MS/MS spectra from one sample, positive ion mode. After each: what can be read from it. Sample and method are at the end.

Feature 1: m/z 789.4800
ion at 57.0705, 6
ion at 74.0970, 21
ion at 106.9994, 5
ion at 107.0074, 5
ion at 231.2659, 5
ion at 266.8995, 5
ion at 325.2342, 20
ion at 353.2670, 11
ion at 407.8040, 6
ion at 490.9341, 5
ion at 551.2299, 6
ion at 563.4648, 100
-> Likely formula C39H74O12S ([M+Na]+, ion C39H74NaO12S+). Class: Glycerolipids. A better scan would help confirm this. Eluted at 769 s.
Peak formulas, by exact mass: 353.2670 = C19H38NaO4+; 57.0705 = C4H9+

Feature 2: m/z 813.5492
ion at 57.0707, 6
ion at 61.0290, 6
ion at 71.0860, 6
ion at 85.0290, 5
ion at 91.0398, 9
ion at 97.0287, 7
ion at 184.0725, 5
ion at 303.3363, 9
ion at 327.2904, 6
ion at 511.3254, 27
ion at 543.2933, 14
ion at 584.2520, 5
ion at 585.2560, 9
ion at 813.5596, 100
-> Low-mass fragments fit 97.0287 C5H5O2+, 85.0290 C4H5O2+, 71.0860 C5H11+, 61.0290 C2H5O2+. Formula: undetermined. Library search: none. Eluted at 769 s.

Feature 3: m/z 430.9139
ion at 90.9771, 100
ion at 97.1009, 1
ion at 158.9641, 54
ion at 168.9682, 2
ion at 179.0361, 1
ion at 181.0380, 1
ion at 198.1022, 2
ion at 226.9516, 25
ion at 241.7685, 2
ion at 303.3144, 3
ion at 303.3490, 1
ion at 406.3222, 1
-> Reads as salt cluster ion (C6H6O12Na7+). Eluted at 771 s.

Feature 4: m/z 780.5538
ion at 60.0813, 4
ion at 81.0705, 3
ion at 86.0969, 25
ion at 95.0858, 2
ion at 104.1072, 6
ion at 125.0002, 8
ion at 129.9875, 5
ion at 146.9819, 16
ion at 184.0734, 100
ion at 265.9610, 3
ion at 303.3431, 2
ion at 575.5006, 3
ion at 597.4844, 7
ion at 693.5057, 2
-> A weak lead: PC 36:5, C44H78NO8P, [M+H]+. Eluted at 772 s.
Peak formulas, by exact mass: 184.0734 = C5H15NO4P+; 125.0002 = C2H6O4P+; 104.1072 = C5H14NO+; 86.0969 = C5H12N+

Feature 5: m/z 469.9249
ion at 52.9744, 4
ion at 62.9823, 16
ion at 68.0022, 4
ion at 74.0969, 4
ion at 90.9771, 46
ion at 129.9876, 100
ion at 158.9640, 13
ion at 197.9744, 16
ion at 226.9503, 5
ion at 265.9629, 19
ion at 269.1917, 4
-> Reads as inorganic or metal-containing ion. Eluted at 772 s.

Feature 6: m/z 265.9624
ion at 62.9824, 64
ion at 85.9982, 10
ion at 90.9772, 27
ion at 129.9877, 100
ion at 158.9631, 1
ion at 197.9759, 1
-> Reads as inorganic or metal-containing ion. Eluted at 773 s.

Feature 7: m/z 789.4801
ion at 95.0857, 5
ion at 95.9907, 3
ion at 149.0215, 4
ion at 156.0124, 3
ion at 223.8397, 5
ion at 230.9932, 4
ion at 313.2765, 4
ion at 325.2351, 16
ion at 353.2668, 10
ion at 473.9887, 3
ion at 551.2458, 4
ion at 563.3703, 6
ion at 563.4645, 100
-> A weak lead: SQDG 30:0, C39H74O12S, [M+Na]+. Eluted at 774 s.
Peak formulas, by exact mass: 353.2668 = C19H38NaO4+; 325.2351 = C17H34NaO4+; 95.0857 = C7H11+

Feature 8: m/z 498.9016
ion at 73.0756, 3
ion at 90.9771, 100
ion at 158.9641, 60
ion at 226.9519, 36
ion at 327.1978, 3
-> Reads as salt cluster ion (C7H3O10F6Na6+). Eluted at 774 s.

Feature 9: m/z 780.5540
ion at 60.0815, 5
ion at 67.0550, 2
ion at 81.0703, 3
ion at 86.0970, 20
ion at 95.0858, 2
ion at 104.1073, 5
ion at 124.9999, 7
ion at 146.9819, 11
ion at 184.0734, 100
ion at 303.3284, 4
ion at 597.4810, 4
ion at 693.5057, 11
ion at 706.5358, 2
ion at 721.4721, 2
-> Likely the lipid PC 36:5 (C44H78NO8P, [M+H]+). Eluted at 779 s.
Peak formulas, by exact mass: 184.0734 = C5H15NO4P+; 124.9999 = C2H6O4P+; 104.1073 = C5H14NO+; 86.0970 = C5H12N+; 60.0815 = C3H10N+

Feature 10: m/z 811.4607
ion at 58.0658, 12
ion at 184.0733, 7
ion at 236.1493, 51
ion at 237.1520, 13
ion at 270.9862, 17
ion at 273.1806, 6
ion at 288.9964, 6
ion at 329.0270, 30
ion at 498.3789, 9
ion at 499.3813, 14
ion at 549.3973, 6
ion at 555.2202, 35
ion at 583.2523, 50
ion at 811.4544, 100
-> Formula: undetermined. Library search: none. Eluted at 781 s.

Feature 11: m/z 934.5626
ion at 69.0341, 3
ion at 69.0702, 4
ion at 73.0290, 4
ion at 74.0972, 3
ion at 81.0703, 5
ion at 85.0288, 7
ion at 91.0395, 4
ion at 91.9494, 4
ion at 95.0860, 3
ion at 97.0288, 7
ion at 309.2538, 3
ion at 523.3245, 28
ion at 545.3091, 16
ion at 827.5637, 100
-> Low-mass fragments fit 97.0288 C5H5O2+, 85.0288 C4H5O2+. Formula: undetermined. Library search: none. Eluted at 782 s.

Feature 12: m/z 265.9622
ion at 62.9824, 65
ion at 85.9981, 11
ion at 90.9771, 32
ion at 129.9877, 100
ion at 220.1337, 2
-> Reads as inorganic or metal-containing ion. Eluted at 782 s.

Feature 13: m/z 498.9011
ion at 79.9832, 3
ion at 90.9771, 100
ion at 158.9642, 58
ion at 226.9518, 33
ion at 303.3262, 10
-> Reads as salt cluster ion (C7H3O10F6Na6+). Eluted at 784 s.

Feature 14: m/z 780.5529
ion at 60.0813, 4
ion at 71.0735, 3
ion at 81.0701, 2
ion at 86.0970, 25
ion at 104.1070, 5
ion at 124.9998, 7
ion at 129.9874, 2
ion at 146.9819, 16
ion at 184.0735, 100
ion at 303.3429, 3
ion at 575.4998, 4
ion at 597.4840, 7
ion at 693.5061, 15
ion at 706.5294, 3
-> Tentative composition C42H80NNaO8P+. Another ion of the same compound would help confirm this. Eluted at 784 s.
Peak formulas, by exact mass: 146.9819 = C2H5NaO4P+; 104.1070 = C5H14NO+; 86.0970 = C5H12N+

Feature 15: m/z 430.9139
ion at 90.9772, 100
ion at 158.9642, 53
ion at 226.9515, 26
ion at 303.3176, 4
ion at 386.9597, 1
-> Reads as salt cluster ion (C6H6O12Na7+). Eluted at 784 s.

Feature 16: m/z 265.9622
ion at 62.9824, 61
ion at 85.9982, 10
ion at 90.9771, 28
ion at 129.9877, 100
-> Reads as inorganic or metal-containing ion. Eluted at 788 s.

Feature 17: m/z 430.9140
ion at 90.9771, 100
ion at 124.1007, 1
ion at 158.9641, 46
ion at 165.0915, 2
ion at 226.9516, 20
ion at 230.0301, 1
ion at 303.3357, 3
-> Reads as salt cluster ion (C6H6O12Na7+). Eluted at 790 s.

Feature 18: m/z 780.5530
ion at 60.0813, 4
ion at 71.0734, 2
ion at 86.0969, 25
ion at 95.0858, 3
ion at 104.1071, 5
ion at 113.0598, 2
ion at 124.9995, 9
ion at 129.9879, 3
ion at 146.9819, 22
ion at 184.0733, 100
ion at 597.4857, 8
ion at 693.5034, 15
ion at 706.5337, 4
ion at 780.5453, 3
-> Tentative composition C42H80NNaO8P+. Another ion of the same compound would help confirm this. Eluted at 790 s.
Peak formulas, by exact mass: 780.5453 = C42H80NNaO8P+ precursor; 146.9819 = C2H5NaO4P+; 104.1071 = C5H14NO+; 86.0969 = C5H12N+; 60.0813 = C3H10N+

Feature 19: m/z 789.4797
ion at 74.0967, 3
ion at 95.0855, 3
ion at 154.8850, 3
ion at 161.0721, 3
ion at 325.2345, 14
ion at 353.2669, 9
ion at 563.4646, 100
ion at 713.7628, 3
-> A weak lead: SQDG 30:0, C39H74O12S, [M+Na]+. Eluted at 791 s.
Peak formulas, by exact mass: 353.2669 = C19H38NaO4+

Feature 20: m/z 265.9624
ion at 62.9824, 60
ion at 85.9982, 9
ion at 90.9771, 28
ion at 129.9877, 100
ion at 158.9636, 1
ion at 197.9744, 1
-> Reads as inorganic or metal-containing ion. Eluted at 793 s.

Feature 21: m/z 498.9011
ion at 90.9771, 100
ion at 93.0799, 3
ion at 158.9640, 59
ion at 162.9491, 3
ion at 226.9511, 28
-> Reads as salt cluster ion (C7H3O10F6Na6+). Eluted at 796 s.

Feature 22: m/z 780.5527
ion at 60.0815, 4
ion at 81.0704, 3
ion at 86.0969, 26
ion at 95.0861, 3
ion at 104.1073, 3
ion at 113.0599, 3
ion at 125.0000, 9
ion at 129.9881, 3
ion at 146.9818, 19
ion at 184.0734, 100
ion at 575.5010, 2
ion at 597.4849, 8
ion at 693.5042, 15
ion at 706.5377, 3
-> Tentative composition C42H80NNaO8P+. Class: Glycerophospholipids. Another ion of the same compound would help confirm this. Eluted at 796 s.
Peak formulas, by exact mass: 146.9818 = C2H5NaO4P+; 86.0969 = C5H12N+

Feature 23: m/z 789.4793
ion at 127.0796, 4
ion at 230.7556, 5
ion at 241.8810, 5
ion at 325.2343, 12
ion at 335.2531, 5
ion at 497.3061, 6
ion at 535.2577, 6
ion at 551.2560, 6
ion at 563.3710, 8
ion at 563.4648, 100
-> A weak lead: SQDG 30:0, C39H74O12S, [M+Na]+. A better scan would help confirm this. Eluted at 799 s.

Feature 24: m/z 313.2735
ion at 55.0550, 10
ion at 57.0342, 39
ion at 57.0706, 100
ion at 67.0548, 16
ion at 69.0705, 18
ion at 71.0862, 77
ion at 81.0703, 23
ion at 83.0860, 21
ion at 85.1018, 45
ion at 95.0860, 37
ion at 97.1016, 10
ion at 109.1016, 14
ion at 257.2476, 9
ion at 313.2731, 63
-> Likely the lipid MG 16:0 (C19H38O4, [M+H-H2O]+). Eluted at 804 s.
Peak formulas, by exact mass: 313.2731 = C19H37O3+ precursor; 257.2476 = C16H33O2+ loss of C3H4O; 109.1016 = C8H13+; 97.1016 = C7H13+; 95.0860 = C7H11+; 85.1018 = C6H13+; 83.0860 = C6H11+; 81.0703 = C6H9+; 71.0862 = C5H11+; 69.0705 = C5H9+; 67.0548 = C5H7+; 57.0706 = C4H9+; 57.0342 = C3H5O+; 55.0550 = C4H7+

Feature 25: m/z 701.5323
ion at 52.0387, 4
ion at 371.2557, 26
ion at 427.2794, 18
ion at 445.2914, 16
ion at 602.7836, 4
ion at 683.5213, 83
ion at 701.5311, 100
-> Tentative composition C41H74NaO7+. Eluted at 807 s.

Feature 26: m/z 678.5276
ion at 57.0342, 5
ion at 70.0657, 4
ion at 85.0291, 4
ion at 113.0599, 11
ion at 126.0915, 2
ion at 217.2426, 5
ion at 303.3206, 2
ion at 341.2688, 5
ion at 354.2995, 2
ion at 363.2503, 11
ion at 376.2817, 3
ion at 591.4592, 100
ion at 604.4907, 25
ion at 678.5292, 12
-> The ion is C38H73NNaO7+. Another ion of the same compound would help confirm this. Eluted at 808 s.

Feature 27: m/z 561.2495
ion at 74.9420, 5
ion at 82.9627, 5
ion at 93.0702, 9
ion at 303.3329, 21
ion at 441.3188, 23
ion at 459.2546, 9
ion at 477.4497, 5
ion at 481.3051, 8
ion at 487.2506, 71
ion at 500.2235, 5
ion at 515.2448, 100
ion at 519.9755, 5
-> Tentative composition C34H33N4O4+. Eluted at 809 s.
Peak formulas, by exact mass: 515.2448 = C33H31N4O2+ loss of CH2O2; 487.2506 = C32H31N4O+ loss of C2H2O3; 459.2546 = C31H31N4+ loss of C3H2O4; 93.0702 = C7H9+

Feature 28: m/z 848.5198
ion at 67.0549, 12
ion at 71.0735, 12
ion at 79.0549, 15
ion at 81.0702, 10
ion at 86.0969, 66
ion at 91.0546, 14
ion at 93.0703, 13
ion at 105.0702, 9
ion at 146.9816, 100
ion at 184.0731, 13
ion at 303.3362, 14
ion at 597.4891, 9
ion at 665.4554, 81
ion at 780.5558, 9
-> Likely formula C48H76NO8P ([M+Na]+, ion C48H76NNaO8P+). Eluted at 810 s.
Peak formulas, by exact mass: 597.4891 = C39H65O4+; 146.9816 = C2H5NaO4P+; 105.0702 = C8H9+; 93.0703 = C7H9+; 91.0546 = C7H7+; 86.0969 = C5H12N+; 81.0702 = C6H9+; 79.0549 = C6H7+; 67.0549 = C5H7+

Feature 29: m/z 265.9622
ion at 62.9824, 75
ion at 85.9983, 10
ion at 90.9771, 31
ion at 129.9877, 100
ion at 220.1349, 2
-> Reads as inorganic or metal-containing ion. Eluted at 813 s.

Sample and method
Source given for the study: environmental samples
Mass spectrometer: Q Exactive HF
Preparation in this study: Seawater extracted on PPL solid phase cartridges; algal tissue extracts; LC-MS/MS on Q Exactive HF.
Run details: material: algal tissue extract; setting: kelp forest site 1
Title: Non-targeted Metabolomics from Kelp Forest Dissolved Organic Matter
